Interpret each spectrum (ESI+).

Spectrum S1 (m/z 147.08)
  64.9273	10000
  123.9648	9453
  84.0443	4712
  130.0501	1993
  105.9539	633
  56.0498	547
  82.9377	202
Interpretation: No formula scored well. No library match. tR 4.4 min.

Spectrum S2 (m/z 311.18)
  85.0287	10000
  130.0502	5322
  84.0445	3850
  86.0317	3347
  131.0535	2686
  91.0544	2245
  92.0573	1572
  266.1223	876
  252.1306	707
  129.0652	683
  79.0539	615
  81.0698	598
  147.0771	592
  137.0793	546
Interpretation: Low-mass fragments fit 91.0544 C7H7+, 85.0287 C4H5O2+, 84.0445 C4H6NO+. Commonly read as 91.0544 (benzyl or tropylium), 84.0445 (glutamate or glutamine fragment), though other structures fit. No formula scored well. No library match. tR 4.4 min.

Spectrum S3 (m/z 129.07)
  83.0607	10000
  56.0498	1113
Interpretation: No formula scored well. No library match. tR 4.4 min.

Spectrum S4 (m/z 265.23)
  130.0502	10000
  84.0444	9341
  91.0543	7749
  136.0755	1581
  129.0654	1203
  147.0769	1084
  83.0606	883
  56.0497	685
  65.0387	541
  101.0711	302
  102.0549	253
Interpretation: Low-mass fragments fit 65.0387 C5H5+, 56.0497 C3H6N+. No formula scored well. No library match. tR 4.4 min.

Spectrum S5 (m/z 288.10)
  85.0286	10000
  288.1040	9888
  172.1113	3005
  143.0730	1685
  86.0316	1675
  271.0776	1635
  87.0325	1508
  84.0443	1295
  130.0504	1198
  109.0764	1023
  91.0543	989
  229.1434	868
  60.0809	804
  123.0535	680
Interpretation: Low-mass fragments fit 130.0504 C5H8NO3+, 85.0286 C4H5O2+, 84.0443 C4H6NO+. Commonly read as 85.0286 (the acylcarnitine marker), though other structures fit. No formula scored well. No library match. tR 4.4 min.

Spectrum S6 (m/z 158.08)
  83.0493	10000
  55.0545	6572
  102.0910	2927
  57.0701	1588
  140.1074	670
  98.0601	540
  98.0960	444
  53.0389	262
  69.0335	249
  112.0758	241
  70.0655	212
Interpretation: Low-mass fragments fit 102.0910 C5H12NO+, 83.0493 C5H7O+, 55.0545 C4H7+. No formula scored well. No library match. tR 4.4 min.

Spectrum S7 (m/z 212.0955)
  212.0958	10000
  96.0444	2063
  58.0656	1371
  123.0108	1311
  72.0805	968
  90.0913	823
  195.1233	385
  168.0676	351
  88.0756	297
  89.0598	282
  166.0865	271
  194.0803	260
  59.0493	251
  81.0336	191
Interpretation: Low-mass fragments fit 90.0913 C4H12NO+, 72.0805 C4H10N+, 58.0656 C3H8N+. No formula scored well. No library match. tR 4.4 min.

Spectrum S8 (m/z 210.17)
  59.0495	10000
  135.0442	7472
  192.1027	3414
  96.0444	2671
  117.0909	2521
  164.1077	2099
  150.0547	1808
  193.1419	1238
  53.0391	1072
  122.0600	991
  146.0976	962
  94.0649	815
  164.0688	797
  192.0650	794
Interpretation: No formula scored well. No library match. tR 4.4 min.

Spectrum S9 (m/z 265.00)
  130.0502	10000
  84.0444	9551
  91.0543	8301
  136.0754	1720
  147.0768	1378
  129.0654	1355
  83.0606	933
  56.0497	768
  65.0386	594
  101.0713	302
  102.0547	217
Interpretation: Low-mass fragments fit 65.0386 C5H5+, 56.0497 C3H6N+. No formula scored well. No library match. tR 4.4 min.

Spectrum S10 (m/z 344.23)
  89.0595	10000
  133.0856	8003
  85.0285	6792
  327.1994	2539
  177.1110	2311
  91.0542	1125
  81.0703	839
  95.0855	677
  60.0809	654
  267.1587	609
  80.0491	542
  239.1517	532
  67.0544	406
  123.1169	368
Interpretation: Low-mass fragments fit 133.0856 C6H13O3+, 89.0595 C4H9O2+, 85.0285 C4H5O2+. Commonly read as 133.0856 (polyethylene glycol unit), 89.0595 (polyethylene glycol unit), 85.0285 (the acylcarnitine marker), though other structures fit. No formula scored well. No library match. tR 4.5 min.

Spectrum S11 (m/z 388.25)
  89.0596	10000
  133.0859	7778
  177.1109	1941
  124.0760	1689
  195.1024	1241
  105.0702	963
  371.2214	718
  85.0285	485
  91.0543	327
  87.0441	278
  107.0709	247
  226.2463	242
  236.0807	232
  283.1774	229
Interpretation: Low-mass fragments fit 133.0859 C6H13O3+, 124.0760 C7H10NO+, 89.0596 C4H9O2+. Commonly read as 133.0859 (polyethylene glycol unit), 89.0596 (polyethylene glycol unit), though other structures fit. No formula scored well. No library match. tR 4.5 min.

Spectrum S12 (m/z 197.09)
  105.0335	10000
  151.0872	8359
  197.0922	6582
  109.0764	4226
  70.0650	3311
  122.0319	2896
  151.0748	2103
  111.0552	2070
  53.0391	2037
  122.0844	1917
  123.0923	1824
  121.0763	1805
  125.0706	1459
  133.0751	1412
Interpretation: Low-mass fragments fit 111.0552 C5H7N2O+, 70.0650 C4H8N+, 53.0391 C4H5+. Commonly read as 70.0650 (proline immonium), though other structures fit. No formula scored well. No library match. tR 4.5 min.

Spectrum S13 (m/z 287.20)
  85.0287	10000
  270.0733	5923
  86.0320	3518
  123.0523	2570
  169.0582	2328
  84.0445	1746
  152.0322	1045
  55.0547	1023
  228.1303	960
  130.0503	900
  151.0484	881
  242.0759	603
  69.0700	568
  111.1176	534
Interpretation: Low-mass fragments fit 85.0287 C4H5O2+, 84.0445 C4H6NO+, 55.0547 C4H7+. Commonly read as 84.0445 (glutamate or glutamine fragment), though other structures fit. No formula scored well. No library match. tR 4.5 min.

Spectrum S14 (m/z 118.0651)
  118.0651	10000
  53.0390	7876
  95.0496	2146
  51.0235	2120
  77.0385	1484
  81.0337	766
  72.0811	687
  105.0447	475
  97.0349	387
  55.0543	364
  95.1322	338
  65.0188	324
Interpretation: Low-mass fragments fit 77.0385 C6H5+, 53.0390 C4H5+. No formula scored well. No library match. tR 4.5 min.

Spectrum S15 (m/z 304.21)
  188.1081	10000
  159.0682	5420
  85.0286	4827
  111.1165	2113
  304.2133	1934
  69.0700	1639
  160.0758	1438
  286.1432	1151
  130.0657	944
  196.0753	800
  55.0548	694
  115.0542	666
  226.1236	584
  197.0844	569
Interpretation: Low-mass fragments fit 111.1165 C8H15+, 85.0286 C4H5O2+, 69.0700 C5H9+. No formula scored well. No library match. tR 4.5 min.

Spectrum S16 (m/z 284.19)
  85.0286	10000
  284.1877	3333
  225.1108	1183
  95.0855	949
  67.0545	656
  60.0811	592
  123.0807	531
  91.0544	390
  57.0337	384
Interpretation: Low-mass fragments fit 95.0855 C7H11+, 67.0545 C5H7+, 60.0811 C3H10N+. No formula scored well. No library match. tR 4.5 min.

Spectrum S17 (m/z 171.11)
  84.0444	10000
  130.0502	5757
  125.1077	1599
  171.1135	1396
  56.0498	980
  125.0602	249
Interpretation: No formula scored well. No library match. tR 4.5 min.

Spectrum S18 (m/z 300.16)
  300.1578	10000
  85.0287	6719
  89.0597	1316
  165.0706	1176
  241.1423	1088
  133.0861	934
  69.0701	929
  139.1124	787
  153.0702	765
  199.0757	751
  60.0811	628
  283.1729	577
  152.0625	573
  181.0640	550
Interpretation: Low-mass fragments fit 133.0861 C6H13O3+, 89.0597 C4H9O2+, 85.0287 C4H5O2+. Commonly read as 89.0597 (polyethylene glycol unit), 85.0287 (the acylcarnitine marker), though other structures fit. No formula scored well. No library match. tR 4.5 min.

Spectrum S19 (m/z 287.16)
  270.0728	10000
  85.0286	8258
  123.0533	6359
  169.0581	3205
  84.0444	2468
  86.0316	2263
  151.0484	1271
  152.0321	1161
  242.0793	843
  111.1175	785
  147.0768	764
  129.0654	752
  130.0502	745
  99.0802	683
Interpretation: Low-mass fragments fit 147.0768 C5H11N2O3+, 85.0286 C4H5O2+, 84.0444 C4H6NO+. Commonly read as 84.0444 (glutamate or glutamine fragment), though other structures fit. No formula scored well. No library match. tR 4.5 min.

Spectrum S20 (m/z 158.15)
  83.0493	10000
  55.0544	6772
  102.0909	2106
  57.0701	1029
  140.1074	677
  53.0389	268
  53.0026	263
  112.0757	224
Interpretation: No formula scored well. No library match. tR 4.5 min.

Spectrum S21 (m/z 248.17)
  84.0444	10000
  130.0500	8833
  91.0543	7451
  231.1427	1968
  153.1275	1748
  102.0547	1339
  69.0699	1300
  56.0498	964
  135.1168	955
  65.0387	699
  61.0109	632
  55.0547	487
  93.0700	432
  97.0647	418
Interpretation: Low-mass fragments fit 56.0498 C3H6N+. No formula scored well. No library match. tR 4.5 min.

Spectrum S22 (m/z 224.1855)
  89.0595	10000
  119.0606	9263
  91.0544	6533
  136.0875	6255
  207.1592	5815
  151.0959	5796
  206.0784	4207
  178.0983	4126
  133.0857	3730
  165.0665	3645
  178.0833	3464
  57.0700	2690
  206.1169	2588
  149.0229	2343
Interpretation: No formula scored well. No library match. tR 4.5 min.

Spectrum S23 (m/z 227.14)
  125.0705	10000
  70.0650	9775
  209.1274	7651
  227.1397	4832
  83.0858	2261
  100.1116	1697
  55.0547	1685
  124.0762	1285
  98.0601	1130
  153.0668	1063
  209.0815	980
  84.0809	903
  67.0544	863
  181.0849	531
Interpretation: Low-mass fragments fit 125.0705 C6H9N2O+, 83.0858 C6H11+, 70.0650 C4H8N+. Commonly read as 70.0650 (proline immonium), though other structures fit. No formula scored well. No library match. tR 4.5 min.

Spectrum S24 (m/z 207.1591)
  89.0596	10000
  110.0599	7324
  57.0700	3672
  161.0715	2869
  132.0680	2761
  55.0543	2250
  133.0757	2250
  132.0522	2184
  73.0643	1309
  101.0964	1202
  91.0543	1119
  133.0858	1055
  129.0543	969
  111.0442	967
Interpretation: Low-mass fragments fit 133.0757 C8H9N2+, 89.0596 C4H9O2+, 57.0700 C4H9+. Commonly read as 89.0596 (polyethylene glycol unit), though other structures fit. No formula scored well. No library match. tR 4.6 min.

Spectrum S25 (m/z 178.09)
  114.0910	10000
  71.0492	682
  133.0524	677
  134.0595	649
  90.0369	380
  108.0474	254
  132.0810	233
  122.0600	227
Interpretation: Low-mass fragments fit 114.0910 C6H12NO+, 71.0492 C4H7O+. No formula scored well. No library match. tR 4.6 min.

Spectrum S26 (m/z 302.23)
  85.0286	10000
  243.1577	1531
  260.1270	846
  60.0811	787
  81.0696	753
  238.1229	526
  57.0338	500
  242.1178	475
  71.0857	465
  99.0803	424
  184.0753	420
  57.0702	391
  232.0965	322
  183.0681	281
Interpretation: Low-mass fragments fit 85.0286 C4H5O2+, 81.0696 C6H9+, 60.0811 C3H10N+. Commonly read as 85.0286 (the acylcarnitine marker), though other structures fit. No formula scored well. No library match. tR 4.6 min.

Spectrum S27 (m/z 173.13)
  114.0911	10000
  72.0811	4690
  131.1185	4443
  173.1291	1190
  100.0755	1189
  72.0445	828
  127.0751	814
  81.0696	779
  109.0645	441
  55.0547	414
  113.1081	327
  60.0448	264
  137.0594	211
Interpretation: Low-mass fragments fit 114.0911 C6H12NO+, 100.0755 C5H10NO+, 72.0811 C4H10N+. No formula scored well. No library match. tR 4.6 min.

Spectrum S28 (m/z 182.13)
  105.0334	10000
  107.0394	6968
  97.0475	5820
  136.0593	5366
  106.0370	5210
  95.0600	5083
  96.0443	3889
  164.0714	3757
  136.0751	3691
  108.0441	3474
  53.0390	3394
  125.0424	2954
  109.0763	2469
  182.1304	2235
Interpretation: Low-mass fragments fit 96.0443 C5H6NO+, 95.0600 C5H7N2+, 53.0390 C4H5+. No formula scored well. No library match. tR 4.6 min.

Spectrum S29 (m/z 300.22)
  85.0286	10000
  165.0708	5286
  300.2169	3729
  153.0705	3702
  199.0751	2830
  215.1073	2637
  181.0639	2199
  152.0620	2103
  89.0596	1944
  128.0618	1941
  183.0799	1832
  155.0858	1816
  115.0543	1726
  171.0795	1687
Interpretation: Low-mass fragments fit 89.0596 C4H9O2+, 85.0286 C4H5O2+. Commonly read as 89.0596 (polyethylene glycol unit), though other structures fit. No formula scored well. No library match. tR 4.6 min.

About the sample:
Sample origin: Homo sapiens
Acquired on: Q Exactive
Sample: extract: chloroform/methanol/water (1:3:1); material: urine; smoking: NonSmoker; clinical group: resistant hypertension patients; method: pHILIC, Q Exactive, positive mode MS/MS
Dataset: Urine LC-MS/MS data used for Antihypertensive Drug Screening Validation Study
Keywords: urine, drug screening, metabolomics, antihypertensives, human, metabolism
